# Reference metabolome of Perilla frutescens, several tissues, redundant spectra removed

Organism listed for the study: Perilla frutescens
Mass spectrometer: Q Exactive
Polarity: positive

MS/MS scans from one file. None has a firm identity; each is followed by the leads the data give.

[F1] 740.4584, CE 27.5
67.0551;46 (C5H7+) | 81.0706;47 (C6H9+) | 93.0706;57 (C7H9+)
95.0862;62 (C7H11+) | 135.1171;49 (C10H15+) | 163.1120;60 (C11H15O+)
227.1280;80 (C12H19O4+) | 283.1542;97 (C15H23O5+) | 335.2583;100 (C21H35O3+)
543.3685;84 (C33H51O6+ loss of C6H15NO6)
Annotation: Tentative composition C39H66NO12+. Estimated probability 0.64.

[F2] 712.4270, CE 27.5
67.0551;39 (C5H7+) | 79.0550;40 (C6H7+) | 81.0706;36 (C6H9+)
93.0705;49 (C7H9+) | 95.0862;38 (C7H11+) | 163.1120;38 (C11H15O+)
227.1280;47 (C12H19O4+) | 283.1543;46 (C15H23O5+) | 307.2269;100 (C19H31O3+)
515.3371;65 (C31H47O6+ loss of C6H15NO6)
Annotation: C37H62NO12+; most likely C37H58O12 as [M+NH4]+. No structure assigned. Estimated probability 0.85.

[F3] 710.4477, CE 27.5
85.0291;90 (C4H5O2+) | 93.0703;54 (C7H9+) | 95.0861;70 (C7H11+)
107.0860;73 (C8H11+) | 119.0860;60 (C9H11+) | 121.1015;56 (C9H13+)
127.0393;83 (C6H7O3+) | 133.1013;94 (C10H13+) | 409.3461;100
427.3580;89 (C29H47O2+)
Annotation: C38H64NO11+; most likely C38H60O11 as [M+NH4]+. No structure assigned. Estimated probability 0.74.

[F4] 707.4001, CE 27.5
69.0343;38 (C4H5O+) | 85.0291;100 (C4H5O2+) | 87.0083;49 (C3H3O3+)
105.0187;62 (C3H5O4+) | 109.0289;25 (C6H5O2+) | 127.0392;59 (C6H7O3+)
135.0806;40 (C9H11O+) | 203.1432;29 (C14H19O+) | 423.3261;94 (C29H43O2+)
441.3368;35 (C29H45O3+)
Annotation: Tentative composition C38H59O12+. Estimated probability 0.90.

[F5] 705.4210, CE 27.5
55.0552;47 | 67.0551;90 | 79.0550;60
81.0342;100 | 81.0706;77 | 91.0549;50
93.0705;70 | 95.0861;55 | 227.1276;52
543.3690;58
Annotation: Precursor loses C6H10O5 to 543.3690. Fragments with one fitting formula: 95.0861 C7H11+, 93.0705 C7H9+, 91.0549 C7H7+. Commonly read as 91.0549 (benzyl or tropylium), though other structures fit. No confident formula. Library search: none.

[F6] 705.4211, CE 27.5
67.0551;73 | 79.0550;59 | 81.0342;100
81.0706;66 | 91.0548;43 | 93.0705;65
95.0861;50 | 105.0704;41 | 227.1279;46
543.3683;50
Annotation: Precursor loses C6H10O5 to 543.3683. Fragments with one fitting formula: 105.0704 C8H9+, 95.0861 C7H11+, 93.0705 C7H9+, 91.0548 C7H7+. Commonly read as 91.0548 (benzyl or tropylium), though other structures fit. No confident formula. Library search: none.

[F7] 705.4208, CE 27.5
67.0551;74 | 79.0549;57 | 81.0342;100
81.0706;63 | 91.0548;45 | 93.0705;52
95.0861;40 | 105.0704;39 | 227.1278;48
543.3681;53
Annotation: Precursor loses C6H10O5 to 543.3681. Fragments with one fitting formula: 105.0704 C8H9+, 95.0861 C7H11+, 93.0705 C7H9+, 91.0548 C7H7+. Commonly read as 91.0548 (benzyl or tropylium), though other structures fit. No confident formula. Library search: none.

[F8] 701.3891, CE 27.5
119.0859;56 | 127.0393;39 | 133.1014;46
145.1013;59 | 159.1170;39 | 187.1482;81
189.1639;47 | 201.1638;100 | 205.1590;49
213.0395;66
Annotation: Formula candidates: C39H57O11+ (score 0.61, explains 100%); C32H62O14P+ (score 0.08, explains 100%). The first would be C39H56O11 as [M+H]+. Under C39H57O11+: fragments: 213.0395 C9H9O6+, 205.1590 C14H21O+, 201.1638 C15H21+, 189.1639 C14H21+, 187.1482 C14H19+, 159.1170 C12H15+, 145.1013 C11H13+, 133.1014 C10H13+, 127.0393 C6H7O3+, 119.0859 C9H11+. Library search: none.

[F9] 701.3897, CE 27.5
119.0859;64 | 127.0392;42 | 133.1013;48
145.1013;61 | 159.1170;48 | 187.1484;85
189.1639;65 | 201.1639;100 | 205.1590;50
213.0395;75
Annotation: Formula candidates: C39H57O11+ (score 0.72, explains 96%). The first would be C39H56O11 as [M+H]+. Under C39H57O11+: peaks explained: 213.0395 C9H9O6+, 205.1590 C14H21O+, 201.1639 C15H21+, 189.1639 C14H21+, 187.1484 C14H19+, 159.1170 C12H15+, 145.1013 C11H13+, 133.1013 C10H13+, 127.0392 C6H7O3+, 119.0859 C9H11+. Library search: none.

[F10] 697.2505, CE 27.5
120.0811;53 (C8H10N+) | 148.0758;77 (C9H10NO+) | 190.0500;49 (C10H8NO3+)
227.1180;46 (C14H15N2O+) | 269.1286;60 (C16H17N2O2+) | 398.1501;43 (C24H20N3O3+)
458.1713;100 (C26H24N3O5+) | 593.2399;42 | 611.2503;70 (C34H35N4O7+ loss of C3H2O3)
697.2502;50 (C37H37N4O10+ (precursor))
Annotation: C37H37N4O10+; most likely C37H36N4O10 as [M+H]+. No structure assigned. Estimated probability 0.85.

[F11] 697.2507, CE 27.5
120.0811;47 (C8H10N+) | 148.0758;66 (C9H10NO+) | 190.0500;41 (C10H8NO3+)
227.1181;38 (C14H15N2O+) | 269.1286;48 (C16H17N2O2+) | 398.1502;41 (C24H20N3O3+)
458.1713;100 (C26H24N3O5+) | 593.2399;38 | 611.2504;70 (C34H35N4O7+ loss of C3H2O3)
697.2505;45 (C37H37N4O10+ (precursor))
Annotation: C37H37N4O10+; most likely C37H36N4O10 as [M+H]+. No structure assigned. Estimated probability 0.85.

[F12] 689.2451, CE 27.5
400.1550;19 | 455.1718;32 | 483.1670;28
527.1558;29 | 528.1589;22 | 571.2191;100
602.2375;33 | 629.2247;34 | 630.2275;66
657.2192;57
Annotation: Precursor loses CH4O to 657.2192, C2H4O2 to 629.2247. No confident formula. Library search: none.

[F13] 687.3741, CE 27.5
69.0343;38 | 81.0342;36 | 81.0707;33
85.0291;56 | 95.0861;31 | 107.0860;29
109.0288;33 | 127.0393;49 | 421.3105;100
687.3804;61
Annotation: Formula candidates: C38H55O11+ (score 0.62, explains 89%). The first would be C38H54O11 as [M+H]+. Under C38H55O11+: fragments: 421.3105 C29H41O2+, 127.0393 C6H7O3+, 109.0288 C6H5O2+, 107.0860 C8H11+, 95.0861 C7H11+, 85.0291 C4H5O2+, 81.0707 C6H9+, 81.0342 C5H5O+, 69.0343 C4H5O+. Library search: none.

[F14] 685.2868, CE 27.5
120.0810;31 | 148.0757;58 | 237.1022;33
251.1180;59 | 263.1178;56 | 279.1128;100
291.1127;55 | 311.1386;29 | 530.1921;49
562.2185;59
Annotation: Fragments with one fitting formula: 148.0757 C9H10NO+, 120.0810 C8H10N+. Commonly read as 120.0810 (phenylalanine immonium), though other structures fit. No confident formula. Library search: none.

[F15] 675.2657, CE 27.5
165.0912;34 (C10H13O2+) | 172.0394;55 (C10H6NO2+) | 204.0656;100 (C11H10NO3+)
263.1182;15 (C17H15N2O+) | 279.1125;13 | 325.1180;20
357.1447;18 (C19H21N2O5+) | 520.2086;42 (C28H30N3O7+ loss of C7H9NO3) | 522.2236;20 (C28H32N3O7+ loss of C7H7NO3)
552.2344;21 (C29H34N3O8+ loss of C6H5NO2)
Annotation: Tentative composition C35H39N4O10+. Likely class: Tetrapyrroles and derivatives. Estimated probability 0.59.
